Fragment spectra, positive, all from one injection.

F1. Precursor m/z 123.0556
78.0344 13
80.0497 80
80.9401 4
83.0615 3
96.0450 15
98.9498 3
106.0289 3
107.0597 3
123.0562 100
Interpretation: Likely Nicotinamide, NC(=O)c1cccnc1 (C6H6N2O, [M+H]+). Likely class: Pyridines and derivatives. (p = 0.89). Observed at 309 s.
Peak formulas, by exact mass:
78.0344 = C5H4N+
80.0497 = C5H6N+
96.0450 = C5H6NO+
123.0562 = C6H7N2O+ precursor
Chance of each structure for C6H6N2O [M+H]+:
Nicotinamide, NC(=O)c1cccnc1 0.89
something else 0.11

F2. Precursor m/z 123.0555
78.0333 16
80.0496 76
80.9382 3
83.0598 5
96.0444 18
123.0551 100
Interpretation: Likely Nicotinamide, NC(=O)c1cccnc1 (C6H6N2O, [M+H]+). Likely class: Pyridines and derivatives. (p = 0.89). Observed at 310 s.
Peak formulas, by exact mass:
78.0333 = C5H4N+
80.0496 = C5H6N+
96.0444 = C5H6NO+
123.0551 = C6H7N2O+ precursor
Chance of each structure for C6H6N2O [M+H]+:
Nicotinamide, NC(=O)c1cccnc1 0.89
something else 0.11

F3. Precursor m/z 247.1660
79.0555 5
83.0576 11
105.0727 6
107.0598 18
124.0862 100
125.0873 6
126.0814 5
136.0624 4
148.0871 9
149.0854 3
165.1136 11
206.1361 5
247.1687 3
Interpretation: Tentative composition C12H19N6+. This scan alone may not settle the call. (p = 0.72). Observed at 310 s.
Peak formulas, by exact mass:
79.0555 = C6H7+
107.0598 = C6H7N2+
124.0862 = C6H10N3+
148.0871 = C8H10N3+
165.1136 = C8H13N4+
247.1687 = C12H19N6+ precursor

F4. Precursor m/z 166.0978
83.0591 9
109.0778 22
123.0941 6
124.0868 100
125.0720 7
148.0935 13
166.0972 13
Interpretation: Ion C8H12N3O+, likely [M+H]+ of C8H11N3O; structure open. (p = 0.85). Observed at 313 s.
Peak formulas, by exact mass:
83.0591 = C4H7N2+
109.0778 = C6H9N2+
124.0868 = C6H10N3+
125.0720 = C6H9N2O+
166.0972 = C8H12N3O+ precursor

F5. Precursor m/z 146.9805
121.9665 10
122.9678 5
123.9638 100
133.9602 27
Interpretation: Reads as inorganic or metal-containing ion. (p = 0.80). Observed at 315 s.

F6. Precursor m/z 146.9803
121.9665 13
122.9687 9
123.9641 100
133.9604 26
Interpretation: Reads as inorganic or metal-containing ion. (p = 0.80). Observed at 317 s.

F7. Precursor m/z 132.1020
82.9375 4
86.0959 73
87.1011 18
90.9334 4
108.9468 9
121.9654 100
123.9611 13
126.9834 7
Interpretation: Composition C6H14NO2+; not identified further. This scan alone may not settle the call. Some main peaks are unassigned, so the spectrum may be mixed. Observed at 328 s.

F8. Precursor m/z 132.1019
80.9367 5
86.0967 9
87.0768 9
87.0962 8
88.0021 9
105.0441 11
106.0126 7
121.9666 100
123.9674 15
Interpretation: Composition C6H14NO2+; not identified further. Some main peaks are unassigned, so the spectrum may be mixed. Observed at 328 s.

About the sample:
Species: Mus musculus
Instrument: maXis
Health: uninfected control
Material: heart tissue
Data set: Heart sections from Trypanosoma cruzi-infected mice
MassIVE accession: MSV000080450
